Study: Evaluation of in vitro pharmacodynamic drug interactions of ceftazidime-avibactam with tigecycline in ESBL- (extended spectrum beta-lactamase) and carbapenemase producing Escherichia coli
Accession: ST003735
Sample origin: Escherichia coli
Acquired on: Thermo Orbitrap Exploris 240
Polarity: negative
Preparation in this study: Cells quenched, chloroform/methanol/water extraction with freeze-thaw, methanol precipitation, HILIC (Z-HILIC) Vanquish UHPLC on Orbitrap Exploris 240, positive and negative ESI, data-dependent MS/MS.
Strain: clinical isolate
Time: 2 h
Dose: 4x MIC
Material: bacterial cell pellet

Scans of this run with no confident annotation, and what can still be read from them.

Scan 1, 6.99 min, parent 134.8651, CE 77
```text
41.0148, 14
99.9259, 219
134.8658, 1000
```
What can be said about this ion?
Reads as inorganic or metal-containing ion. A better scan would help confirm this. (p = 0.78) The spectrum may be mixed.

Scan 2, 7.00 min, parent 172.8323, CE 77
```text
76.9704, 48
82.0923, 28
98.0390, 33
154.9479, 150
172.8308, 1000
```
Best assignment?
Reads as inorganic or metal-containing ion. (p = 0.80)

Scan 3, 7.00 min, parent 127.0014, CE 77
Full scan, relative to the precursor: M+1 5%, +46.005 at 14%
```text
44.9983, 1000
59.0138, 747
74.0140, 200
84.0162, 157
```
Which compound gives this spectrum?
Probably not a sample metabolite as such: salt cluster ion, C3H4O4Na-. A better scan would help confirm this. (p = 0.95)

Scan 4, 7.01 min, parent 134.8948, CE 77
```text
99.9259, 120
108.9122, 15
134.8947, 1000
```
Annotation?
Reads as inorganic or metal-containing ion. A better scan would help confirm this. (p = 0.78) The spectrum may be mixed.

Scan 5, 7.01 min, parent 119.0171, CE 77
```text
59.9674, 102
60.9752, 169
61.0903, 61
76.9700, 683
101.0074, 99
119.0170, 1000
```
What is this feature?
Best ion formula, uncertain: C4H7O2S-. (p = 0.51) The spectrum may be mixed.
Peak assignments: 119.0170 = C4H7O2S- precursor; 101.0074 = C4H5OS- (H2O lost); 76.9700 = CHO2S- (C3H6 lost); 60.9752 = CHOS- (C3H6O lost)

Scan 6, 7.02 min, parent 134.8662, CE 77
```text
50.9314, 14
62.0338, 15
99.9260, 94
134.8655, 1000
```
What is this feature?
Reads as inorganic or metal-containing ion. A better scan would help confirm this. (p = 0.78) The spectrum may be mixed.

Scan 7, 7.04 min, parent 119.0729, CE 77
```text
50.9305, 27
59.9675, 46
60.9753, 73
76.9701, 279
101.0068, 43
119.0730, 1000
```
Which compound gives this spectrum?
Reads as inorganic or metal-containing ion. (p = 0.80)

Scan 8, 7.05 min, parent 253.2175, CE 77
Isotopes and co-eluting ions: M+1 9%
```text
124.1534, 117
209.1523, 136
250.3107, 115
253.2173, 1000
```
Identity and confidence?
C16H29O2-; most likely C16H30O2 as [M-H]-. No structure assigned.

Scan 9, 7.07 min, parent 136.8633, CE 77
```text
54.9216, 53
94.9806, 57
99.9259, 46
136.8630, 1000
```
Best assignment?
Reads as inorganic or metal-containing ion. A better scan would help confirm this. (p = 0.77) The spectrum may be mixed.

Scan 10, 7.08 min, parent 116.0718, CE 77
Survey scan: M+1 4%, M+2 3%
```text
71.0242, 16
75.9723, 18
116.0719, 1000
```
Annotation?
Ion formula C5H10NO2-; adduct and structure open. A better scan would help confirm this.

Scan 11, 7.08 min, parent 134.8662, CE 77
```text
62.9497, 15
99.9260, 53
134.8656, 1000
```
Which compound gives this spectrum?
Reads as inorganic or metal-containing ion. A better scan would help confirm this. (p = 0.78)

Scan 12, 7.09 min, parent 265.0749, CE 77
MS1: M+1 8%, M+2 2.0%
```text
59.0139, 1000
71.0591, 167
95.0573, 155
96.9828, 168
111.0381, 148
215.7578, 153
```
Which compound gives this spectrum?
C10H17O6S-; most likely C10H18O6S as [M-H]-. No structure assigned. A better scan would help confirm this. (p = 0.71).
Peak assignments: 59.0139 = C2H3O2-

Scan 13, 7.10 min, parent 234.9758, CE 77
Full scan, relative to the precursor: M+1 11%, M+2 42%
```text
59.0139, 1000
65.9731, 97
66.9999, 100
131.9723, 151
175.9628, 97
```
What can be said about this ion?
Reads as inorganic or metal-containing ion. A better scan would help confirm this. (p = 0.78)

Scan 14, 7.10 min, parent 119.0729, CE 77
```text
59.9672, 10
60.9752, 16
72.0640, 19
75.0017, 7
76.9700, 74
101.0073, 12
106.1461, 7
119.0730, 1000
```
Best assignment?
Reads as inorganic or metal-containing ion. A better scan would help confirm this. (p = 0.78)

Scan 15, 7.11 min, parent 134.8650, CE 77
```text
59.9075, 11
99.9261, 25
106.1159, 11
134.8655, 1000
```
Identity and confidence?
Reads as inorganic or metal-containing ion. A better scan would help confirm this. (p = 0.78)
